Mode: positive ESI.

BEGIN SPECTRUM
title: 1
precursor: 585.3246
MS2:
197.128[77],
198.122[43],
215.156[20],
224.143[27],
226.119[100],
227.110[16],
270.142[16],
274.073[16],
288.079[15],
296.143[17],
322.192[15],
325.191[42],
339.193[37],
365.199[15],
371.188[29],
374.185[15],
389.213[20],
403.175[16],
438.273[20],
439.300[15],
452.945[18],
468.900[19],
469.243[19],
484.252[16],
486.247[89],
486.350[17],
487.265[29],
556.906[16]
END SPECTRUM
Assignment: Ion formula probably C26H45N6O9+. (p = 0.54). Retention time: 2.8 min.
Fragment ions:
  m/z 197.128 C10H17N2O2+
  m/z 198.122 C7H14N6O+•
  m/z 224.143 C16H18N+
  m/z 226.119 C10H16N3O3+
  m/z 296.143 C22H18N+
  m/z 365.199 C23H27NO3+•
  m/z 371.188 C11H27N6O8+
  m/z 374.185 C20H26N2O5+•
  m/z 389.213 C15H29N6O6+ (loss of C11H16O3)
  m/z 486.247 C25H34N4O6+•

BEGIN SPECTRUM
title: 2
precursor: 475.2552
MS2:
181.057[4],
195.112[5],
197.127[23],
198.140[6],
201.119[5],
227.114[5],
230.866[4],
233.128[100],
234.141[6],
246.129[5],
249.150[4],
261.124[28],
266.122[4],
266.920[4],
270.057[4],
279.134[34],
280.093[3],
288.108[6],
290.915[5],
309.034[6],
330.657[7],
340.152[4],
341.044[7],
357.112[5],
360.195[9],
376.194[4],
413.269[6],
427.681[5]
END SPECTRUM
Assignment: Ion formula probably C24H35N4O6+. (p = 0.54). Retention time: 2.8 min.
Fragment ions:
  m/z 197.127 C10H17N2O2+
  m/z 227.114 C9H15N4O3+
  m/z 233.128 C13H17N2O2+
  m/z 279.134 C14H19N2O4+ (loss of C10H16N2O2)

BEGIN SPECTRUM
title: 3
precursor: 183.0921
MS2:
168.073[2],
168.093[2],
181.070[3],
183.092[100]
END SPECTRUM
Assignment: The ion is C12H11N2+. This scan alone may not settle the call. Retention time: 2.9 min.

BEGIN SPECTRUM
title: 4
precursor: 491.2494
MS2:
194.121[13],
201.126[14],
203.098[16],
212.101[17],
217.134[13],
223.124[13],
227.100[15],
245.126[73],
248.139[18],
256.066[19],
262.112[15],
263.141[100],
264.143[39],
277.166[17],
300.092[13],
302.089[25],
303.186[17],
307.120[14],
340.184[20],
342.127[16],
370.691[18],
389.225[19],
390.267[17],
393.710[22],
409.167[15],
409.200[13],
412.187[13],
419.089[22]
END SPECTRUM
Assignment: Ion formula probably C24H35N4O7+. (p = 0.57). Retention time: 3.1 min.
Fragment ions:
  m/z 217.134 C13H17N2O+
  m/z 248.139 C13H18N3O2+
  m/z 263.141 C17H17N3+•
  m/z 277.166 C14H21N4O2+
  m/z 302.089 C15H14N2O5+•
  m/z 303.186 C21H23N2+ (loss of C3H12N2O7)
  m/z 409.200 C23H27N3O4+•
  m/z 412.187 C22H26N3O5+ (loss of C2H9NO2)

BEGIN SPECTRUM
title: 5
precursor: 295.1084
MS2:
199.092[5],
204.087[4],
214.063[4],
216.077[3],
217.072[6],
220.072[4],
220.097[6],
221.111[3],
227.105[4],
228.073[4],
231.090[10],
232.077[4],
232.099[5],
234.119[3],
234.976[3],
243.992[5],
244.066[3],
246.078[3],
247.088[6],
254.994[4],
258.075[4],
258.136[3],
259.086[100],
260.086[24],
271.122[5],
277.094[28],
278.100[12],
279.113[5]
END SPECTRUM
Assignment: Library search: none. Formula candidates: C17H15N2O3+ 0.27. Precursor loses 2 H2O to 259.086. Retention time: 3.3 min.

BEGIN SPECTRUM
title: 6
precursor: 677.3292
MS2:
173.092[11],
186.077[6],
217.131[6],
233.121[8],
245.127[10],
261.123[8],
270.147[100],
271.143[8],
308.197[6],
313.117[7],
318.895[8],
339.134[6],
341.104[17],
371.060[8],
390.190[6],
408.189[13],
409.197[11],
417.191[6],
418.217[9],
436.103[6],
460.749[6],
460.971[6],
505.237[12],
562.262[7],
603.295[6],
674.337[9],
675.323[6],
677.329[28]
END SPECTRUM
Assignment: Likely NC(Cc1ccc(O)cc1)C(=O)N1CCCC1C(=O)NC(Cc1ccccc1)C(=O)N1CCCC1C(=O)NCC(=O)N1CCCC1C(=O)O or a close isomer (C35H44N6O8, [M+H]+). (p = 0.70). Retention time: 3.5 min.
Chance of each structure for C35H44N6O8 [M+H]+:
  NC(Cc1ccc(O)cc1)C(=O)N1CCCC1C(=O)NC(Cc1ccccc1)C(=O)N1CCCC1C(=O)NCC(=O)N1CCCC1C(=O)O, p=0.70
  not listed, p=0.30
Fragment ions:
  m/z 173.092 C7H13N2O3+
  m/z 186.077 C9H8N5+
  m/z 261.123 C14H17N2O3+
  m/z 271.143 C16H19N2O2+
  m/z 308.197 C16H26N3O3+
  m/z 341.104 C20H13N4O2+
  m/z 390.190 C21H28NO6+
  m/z 408.189 C18H26N5O6+
  m/z 436.103 C23H18NO8+

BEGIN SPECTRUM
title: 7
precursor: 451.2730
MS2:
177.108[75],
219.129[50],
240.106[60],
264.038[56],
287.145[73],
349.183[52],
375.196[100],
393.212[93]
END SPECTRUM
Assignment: Tentatively Naluzotan, CC(=O)Nc1cccc(N2CCN(CCCCNS(=O)(=O)CC3CCCCC3)CC2)c1 (C23H38N4O3S, [M+H]+). (p = 0.64). Retention time: 4.2 min.
Chance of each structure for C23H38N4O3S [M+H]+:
  Naluzotan, CC(=O)Nc1cccc(N2CCN(CCCCNS(=O)(=O)CC3CCCCC3)CC2)c1, p=0.64
  not listed, p=0.36
Fragment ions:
  m/z 240.106 C12H18NO2S+
  m/z 349.183 C20H29O3S+ (loss of C3H10N4)
  m/z 375.196 C20H29N3O2S+•

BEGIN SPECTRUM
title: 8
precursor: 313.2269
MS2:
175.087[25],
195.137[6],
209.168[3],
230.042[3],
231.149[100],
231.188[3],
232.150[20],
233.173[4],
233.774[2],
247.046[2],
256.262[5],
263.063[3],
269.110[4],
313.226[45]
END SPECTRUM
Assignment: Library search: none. Formula candidates: C20H29N2O+ 0.27. Retention time: 5.1 min.

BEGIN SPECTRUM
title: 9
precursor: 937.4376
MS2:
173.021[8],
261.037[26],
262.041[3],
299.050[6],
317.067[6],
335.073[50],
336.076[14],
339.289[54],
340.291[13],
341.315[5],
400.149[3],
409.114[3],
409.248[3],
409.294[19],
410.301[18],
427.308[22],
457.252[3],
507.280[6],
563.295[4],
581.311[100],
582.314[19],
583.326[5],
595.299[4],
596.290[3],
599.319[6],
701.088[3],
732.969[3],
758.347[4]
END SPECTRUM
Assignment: Ion formula probably C40H74O22P+. Retention time: 5.8 min.

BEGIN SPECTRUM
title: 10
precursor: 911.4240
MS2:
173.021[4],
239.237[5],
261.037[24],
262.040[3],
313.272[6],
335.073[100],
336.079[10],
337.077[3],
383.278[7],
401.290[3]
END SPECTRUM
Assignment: Ion formula probably C38H72O22P+. (p = 0.68). Retention time: 5.9 min.
Chance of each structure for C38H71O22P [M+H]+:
  LPIM2(17:0/0:0), CCCCCCCCCCCCCCCCC(=O)OCC(O)COP(=O)(O)OC1C(OC2OC(CO)C(O)C(O)C2O)C(O)C(O)C(O)C1OC1OC(CO)C(O)C(O)C1O, p=0.44
  not listed, p=0.56
Fragment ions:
  m/z 173.021 C3H10O6P+
  m/z 239.237 C16H31O+
  m/z 261.037 C6H14O9P+
  m/z 335.073 C9H20O11P+
  m/z 383.278 C22H39O5+

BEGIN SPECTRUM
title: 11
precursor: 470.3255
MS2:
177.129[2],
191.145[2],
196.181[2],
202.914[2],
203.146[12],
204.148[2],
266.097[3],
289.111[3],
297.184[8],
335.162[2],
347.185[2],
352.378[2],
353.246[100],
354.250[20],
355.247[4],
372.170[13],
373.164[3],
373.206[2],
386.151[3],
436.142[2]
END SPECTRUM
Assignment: Ion formula probably C29H44NO4+. (p = 0.59). Retention time: 6.2 min.
Fragment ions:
  m/z 297.184 C20H25O2+ (loss of C9H19NO2)
  m/z 353.246 C24H33O2+ (loss of C5H11NO2)

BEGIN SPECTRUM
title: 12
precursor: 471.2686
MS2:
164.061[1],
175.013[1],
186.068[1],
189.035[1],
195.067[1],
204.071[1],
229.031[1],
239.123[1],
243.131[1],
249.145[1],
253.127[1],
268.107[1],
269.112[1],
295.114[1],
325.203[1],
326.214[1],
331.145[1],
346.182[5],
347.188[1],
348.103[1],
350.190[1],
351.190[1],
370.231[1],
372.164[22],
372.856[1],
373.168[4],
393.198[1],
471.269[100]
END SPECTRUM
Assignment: Ion formula probably C26H40NaO6+. This scan alone may not settle the call. Retention time: 6.3 min.

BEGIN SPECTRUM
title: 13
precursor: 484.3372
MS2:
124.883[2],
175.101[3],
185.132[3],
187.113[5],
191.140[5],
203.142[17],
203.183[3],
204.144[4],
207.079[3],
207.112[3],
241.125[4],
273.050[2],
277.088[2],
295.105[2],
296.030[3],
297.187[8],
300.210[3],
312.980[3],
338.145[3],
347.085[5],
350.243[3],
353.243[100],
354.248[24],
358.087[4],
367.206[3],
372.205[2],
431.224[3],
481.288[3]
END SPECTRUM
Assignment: Ion formula probably C25H46N3O6+. (p = 0.59). Retention time: 6.4 min.
Fragment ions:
  m/z 203.142 C14H19O+
  m/z 353.243 C19H33N2O4+ (loss of C6H13NO2)

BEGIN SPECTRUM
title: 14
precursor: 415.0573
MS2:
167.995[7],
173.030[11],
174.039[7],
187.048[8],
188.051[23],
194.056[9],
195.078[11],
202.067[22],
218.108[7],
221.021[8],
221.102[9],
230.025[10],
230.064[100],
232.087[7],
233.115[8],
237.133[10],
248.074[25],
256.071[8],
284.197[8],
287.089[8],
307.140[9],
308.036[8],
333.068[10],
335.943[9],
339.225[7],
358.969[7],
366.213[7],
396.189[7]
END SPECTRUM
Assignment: Ion formula probably C20H16FN2O3S2+. Retention time: 6.4 min.

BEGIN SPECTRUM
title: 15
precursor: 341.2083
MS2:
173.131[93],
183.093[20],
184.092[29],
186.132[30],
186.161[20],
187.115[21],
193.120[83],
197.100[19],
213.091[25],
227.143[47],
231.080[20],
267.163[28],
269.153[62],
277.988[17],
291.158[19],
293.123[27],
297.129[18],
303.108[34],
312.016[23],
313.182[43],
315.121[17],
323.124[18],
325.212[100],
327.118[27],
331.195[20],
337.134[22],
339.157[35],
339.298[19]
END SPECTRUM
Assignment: Ion formula probably C20H30NaO3+. Some main peaks are unassigned, so the spectrum may be mixed. Retention time: 7.3 min.

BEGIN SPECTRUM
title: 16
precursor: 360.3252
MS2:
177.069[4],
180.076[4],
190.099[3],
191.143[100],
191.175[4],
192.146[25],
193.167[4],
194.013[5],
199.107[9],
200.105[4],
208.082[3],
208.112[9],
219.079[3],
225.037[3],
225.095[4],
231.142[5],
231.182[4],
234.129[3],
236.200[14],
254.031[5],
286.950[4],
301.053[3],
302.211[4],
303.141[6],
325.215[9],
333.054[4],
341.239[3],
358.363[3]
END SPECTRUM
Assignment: Ion formula probably C24H42NO+. (p = 0.88). Retention time: 7.4 min.
Fragment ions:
  m/z 191.143 C13H19O+ (loss of C11H23N)
  m/z 236.200 C15H26NO+ (loss of C9H16)

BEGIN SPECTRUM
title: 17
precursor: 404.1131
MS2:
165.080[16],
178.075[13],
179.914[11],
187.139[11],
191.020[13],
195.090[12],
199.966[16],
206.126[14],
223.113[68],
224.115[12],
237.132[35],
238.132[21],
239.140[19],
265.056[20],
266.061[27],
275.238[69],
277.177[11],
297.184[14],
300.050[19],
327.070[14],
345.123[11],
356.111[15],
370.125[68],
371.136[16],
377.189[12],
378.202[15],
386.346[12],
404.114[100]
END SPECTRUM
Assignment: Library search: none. No formula scored well. Precursor loses H2S to 370.125, CH4S to 356.111. Retention time: 7.7 min.

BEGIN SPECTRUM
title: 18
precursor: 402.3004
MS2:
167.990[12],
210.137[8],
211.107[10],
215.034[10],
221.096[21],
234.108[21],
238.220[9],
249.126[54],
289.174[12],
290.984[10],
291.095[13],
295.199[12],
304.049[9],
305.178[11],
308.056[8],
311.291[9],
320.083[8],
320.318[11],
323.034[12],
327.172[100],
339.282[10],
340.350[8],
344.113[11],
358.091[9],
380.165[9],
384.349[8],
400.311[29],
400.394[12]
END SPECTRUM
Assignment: Ion formula probably C25H40NO3+. Some main peaks are unassigned, so the spectrum may be mixed. Retention time: 7.9 min.

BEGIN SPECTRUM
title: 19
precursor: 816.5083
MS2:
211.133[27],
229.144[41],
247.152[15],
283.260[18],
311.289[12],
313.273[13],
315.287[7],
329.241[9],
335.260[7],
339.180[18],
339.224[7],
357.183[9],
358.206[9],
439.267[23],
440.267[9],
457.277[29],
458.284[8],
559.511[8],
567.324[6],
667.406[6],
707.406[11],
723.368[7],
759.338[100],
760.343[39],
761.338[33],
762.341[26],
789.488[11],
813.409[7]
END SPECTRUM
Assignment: Ion formula probably C42H74NO14+. Some main peaks are unassigned, so the spectrum may be mixed. Retention time: 8.0 min.

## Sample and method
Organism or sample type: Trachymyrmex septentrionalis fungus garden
Instrument: maXis
Study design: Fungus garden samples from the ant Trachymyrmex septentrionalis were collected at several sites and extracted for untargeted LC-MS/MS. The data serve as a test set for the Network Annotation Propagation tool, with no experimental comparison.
Material: fungus garden
Method: C18 reversed phase, ESI, maXis Q-TOF
Extract: dichloromethane/methanol
Dataset: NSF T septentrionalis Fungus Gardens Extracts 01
